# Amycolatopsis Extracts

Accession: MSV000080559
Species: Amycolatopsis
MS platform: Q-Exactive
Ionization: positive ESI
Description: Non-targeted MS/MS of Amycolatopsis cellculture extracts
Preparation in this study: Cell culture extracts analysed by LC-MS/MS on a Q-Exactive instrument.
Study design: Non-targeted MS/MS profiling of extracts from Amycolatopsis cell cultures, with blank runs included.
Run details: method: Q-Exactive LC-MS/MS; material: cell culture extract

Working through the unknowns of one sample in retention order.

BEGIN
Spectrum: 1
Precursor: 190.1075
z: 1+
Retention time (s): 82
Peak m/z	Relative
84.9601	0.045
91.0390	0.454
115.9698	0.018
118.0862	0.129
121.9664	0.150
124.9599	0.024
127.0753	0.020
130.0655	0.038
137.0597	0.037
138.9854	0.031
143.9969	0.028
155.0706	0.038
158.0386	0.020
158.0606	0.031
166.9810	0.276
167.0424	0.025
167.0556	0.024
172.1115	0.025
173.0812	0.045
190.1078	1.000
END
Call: Best ion formula, uncertain: C8H16NO4+.
Fragment ions: 91.0390 = C3H7O3+ loss of C5H9NO; 118.0862 = C5H12NO2+ loss of C3H4O2; 127.0753 = C7H11O2+ loss of CH5NO2; 137.0597 = C8H9O2+ loss of 2 H2O + NH3; 155.0706 = C8H11O3+ loss of H2O + NH3; 173.0812 = C8H13O4+ loss of NH3; 190.1078 = C8H16NO4+ (precursor)

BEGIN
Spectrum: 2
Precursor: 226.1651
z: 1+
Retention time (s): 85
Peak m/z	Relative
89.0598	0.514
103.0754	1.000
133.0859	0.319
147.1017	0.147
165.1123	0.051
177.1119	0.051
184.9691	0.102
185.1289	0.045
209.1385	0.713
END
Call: Likely COCCOCCOCCOCCO (C9H20O5, [M+NH4]+).
Fragment ions: 89.0598 = C4H9O2+; 103.0754 = C5H11O2+; 133.0859 = C6H13O3+ loss of C3H11NO2; 147.1017 = C7H15O3+ loss of C2H9NO2; 165.1123 = C7H17O4+ loss of C2H7NO; 177.1119 = C8H17O4+ loss of CH7NO; 209.1385 = C9H21O5+ loss of NH3
Possible structures for C9H20O5 [M+NH4]+ (probability): COCCOCCOCCOCCO 81%; other 19%

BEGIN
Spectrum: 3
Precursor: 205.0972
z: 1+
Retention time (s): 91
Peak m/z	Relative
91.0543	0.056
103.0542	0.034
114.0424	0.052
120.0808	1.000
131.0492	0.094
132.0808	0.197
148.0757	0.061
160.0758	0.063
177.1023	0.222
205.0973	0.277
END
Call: Tentatively O=C1CNC(=O)C(Cc2ccccc2)N1 or a related isomer (C11H12N2O2, [M+H]+). Class: Carboxylic acids and derivatives.
Fragment ions: 91.0543 = C7H7+; 120.0808 = C8H10N+ loss of C3H3NO2; 131.0492 = C9H7O+ loss of C2H6N2O; 132.0808 = C9H10N+ loss of C2H3NO2; 148.0757 = C9H10NO+ loss of C2H3NO; 160.0758 = C10H10NO+ loss of CH3NO; 177.1023 = C10H13N2O+ loss of CO; 205.0973 = C11H13N2O2+ (precursor)
Possible structures for C11H12N2O2 [M+H]+ (probability): O=C1CNC(=O)C(Cc2ccccc2)N1 58%; other 42%

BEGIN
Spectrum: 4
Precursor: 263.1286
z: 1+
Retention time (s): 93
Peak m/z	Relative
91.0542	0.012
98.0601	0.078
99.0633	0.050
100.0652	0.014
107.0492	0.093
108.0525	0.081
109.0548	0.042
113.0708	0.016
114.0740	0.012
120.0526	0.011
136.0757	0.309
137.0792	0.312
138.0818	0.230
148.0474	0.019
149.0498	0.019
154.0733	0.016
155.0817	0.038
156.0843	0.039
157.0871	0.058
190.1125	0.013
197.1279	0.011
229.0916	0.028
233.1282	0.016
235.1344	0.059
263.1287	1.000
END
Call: Neutral losses: CO to 235.1344. Small ions: 113.0708 C5H9N2O+. Formula: undetermined. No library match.

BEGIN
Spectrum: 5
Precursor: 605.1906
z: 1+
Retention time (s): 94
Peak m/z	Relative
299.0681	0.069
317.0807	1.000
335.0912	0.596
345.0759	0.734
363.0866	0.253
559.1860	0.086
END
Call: Ranked ion formulas (unconfirmed): C35H29N2O8+ (97% of fragment height). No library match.

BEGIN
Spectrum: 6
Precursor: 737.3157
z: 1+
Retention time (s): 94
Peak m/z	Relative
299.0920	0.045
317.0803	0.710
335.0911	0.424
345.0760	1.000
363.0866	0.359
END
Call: Best ion formula, uncertain: C40H49O13+.
Fragment ions: 299.0920 = C17H15O5+; 317.0803 = C20H13O4+; 335.0911 = C20H15O5+; 345.0760 = C21H13O5+; 363.0866 = C21H15O6+

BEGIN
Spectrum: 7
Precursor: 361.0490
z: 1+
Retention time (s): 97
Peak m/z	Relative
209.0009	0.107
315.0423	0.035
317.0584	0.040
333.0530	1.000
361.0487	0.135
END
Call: Neutral losses: CO to 333.0530. Ranked ion formulas (unconfirmed): C16H13N2O6S+ (95% of fragment height). The first would be C16H12N2O6S as [M+H]+. If C16H13N2O6S+: fragment formulas: 333.0530 C15H13N2O5S+, 209.0009 C8H5N2O3S+. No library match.

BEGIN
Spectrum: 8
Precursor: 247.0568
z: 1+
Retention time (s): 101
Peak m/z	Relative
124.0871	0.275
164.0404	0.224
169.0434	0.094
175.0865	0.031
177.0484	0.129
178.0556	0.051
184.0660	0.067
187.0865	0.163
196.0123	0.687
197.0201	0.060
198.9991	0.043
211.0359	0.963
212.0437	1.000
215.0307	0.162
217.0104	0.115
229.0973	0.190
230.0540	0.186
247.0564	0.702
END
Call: Neutral losses: CH4O to 215.0307, 2 H2O to 211.0359. Ranked ion formulas (unconfirmed): C9H15N2O2S2+ (77% of fragment height); C8H11N2O7+ (55% of fragment height). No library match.

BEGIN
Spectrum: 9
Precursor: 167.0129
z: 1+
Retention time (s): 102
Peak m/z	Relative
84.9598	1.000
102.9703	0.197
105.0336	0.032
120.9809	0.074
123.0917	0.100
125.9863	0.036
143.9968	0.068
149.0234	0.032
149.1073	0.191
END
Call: Likely inorganic or metal-containing ion. A better scan would help confirm this.

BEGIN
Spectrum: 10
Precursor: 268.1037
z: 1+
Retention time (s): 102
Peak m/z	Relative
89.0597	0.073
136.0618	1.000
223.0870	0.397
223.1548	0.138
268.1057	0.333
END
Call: Ion C10H14N5O4+, likely [M+H]+ of C10H13N5O4; structure open.
Fragment ions: 89.0597 = C4H9O2+; 136.0618 = C5H6N5+; 268.1057 = C10H14N5O4+ (precursor)
Possible structures for C10H13N5O4 [M+H]+ (probability): Adenosine, Nc1ncnc2c1ncn2C1OC(CO)C(O)C1O 34%; 2-(6-aminopurin-9-yl)-5-methoxyoxolane-3,4-diol, COC1OC(n2cnc3c(N)ncnc32)C(O)C1O 6%; 2-(hydroxymethyl)-5-(2-imino-1H-purin-9-yl)oxolane-3,4-diol, N=c1nc2c(c[nH]1)ncn2C1OC(CO)C(O)C1O 5%; other 55%

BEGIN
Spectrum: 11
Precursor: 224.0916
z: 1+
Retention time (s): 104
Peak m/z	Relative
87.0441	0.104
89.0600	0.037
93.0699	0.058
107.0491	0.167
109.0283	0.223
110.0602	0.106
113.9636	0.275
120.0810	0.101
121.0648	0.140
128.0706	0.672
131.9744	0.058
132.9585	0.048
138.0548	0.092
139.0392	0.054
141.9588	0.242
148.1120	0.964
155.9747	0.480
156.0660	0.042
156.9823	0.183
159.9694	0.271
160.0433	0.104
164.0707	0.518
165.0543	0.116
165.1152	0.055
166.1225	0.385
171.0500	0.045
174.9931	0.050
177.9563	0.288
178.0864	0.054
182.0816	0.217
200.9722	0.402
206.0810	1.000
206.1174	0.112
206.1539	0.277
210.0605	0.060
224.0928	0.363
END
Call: Ion C11H14NO4+, likely [M+H]+ of C11H13NO4; structure open.
Fragment ions: 87.0441 = C4H7O2+; 93.0699 = C7H9+; 107.0491 = C7H7O+; 109.0283 = C6H5O2+; 110.0602 = C6H8NO+; 120.0810 = C8H10N+; 121.0648 = C8H9O+; 128.0706 = C6H10NO2+ loss of C5H4O2; 138.0548 = C7H8NO2+ loss of C4H6O2; 139.0392 = C7H7O3+ loss of C4H7NO; 156.0660 = C7H10NO3+ loss of C4H4O; 164.0707 = C9H10NO2+ loss of C2H4O2; 165.0543 = C9H9O3+ loss of C2H5NO; 178.0864 = C10H12NO2+ loss of CH2O2; 182.0816 = C9H12NO3+ loss of C2H2O; 206.0810 = C11H12NO3+ loss of H2O; 224.0928 = C11H14NO4+ (precursor)

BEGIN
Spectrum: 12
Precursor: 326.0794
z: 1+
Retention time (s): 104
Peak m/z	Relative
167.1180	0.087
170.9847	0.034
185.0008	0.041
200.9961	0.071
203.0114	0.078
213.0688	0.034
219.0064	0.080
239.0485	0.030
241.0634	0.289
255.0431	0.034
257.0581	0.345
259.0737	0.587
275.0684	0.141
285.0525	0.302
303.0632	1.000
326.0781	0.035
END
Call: Reads as iron adduct ion (FeC12H20N3O4+).

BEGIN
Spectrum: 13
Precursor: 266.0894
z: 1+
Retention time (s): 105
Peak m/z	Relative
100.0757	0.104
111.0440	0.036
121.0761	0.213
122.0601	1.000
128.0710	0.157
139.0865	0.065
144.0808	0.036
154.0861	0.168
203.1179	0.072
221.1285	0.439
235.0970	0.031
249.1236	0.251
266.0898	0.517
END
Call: Small ions: 128.0710 C6H10NO2+, 121.0761 C7H9N2+. Formula: undetermined. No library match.

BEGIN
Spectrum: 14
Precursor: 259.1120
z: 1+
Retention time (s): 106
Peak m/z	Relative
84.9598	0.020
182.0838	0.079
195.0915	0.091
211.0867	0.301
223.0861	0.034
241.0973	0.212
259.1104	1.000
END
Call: Reads as calcium adduct ion (CaC11H20N2ONa+).

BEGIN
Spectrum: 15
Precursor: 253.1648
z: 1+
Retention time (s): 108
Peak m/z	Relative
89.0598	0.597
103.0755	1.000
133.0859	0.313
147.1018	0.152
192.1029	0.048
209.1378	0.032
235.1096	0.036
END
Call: Likely 2,5,8,11,14-Pentaoxahexadecan-16-ol, COCCOCCOCCOCCOCCO (C11H24O6, [M+H]+). Class: Organooxygen compounds.
Fragment ions: 89.0598 = C4H9O2+; 103.0755 = C5H11O2+; 133.0859 = C6H13O3+; 147.1018 = C7H15O3+
Possible structures for C11H24O6 [M+H]+ (probability): 2,5,8,11,14-Pentaoxahexadecan-16-ol, COCCOCCOCCOCCOCCO 84%; other 16%
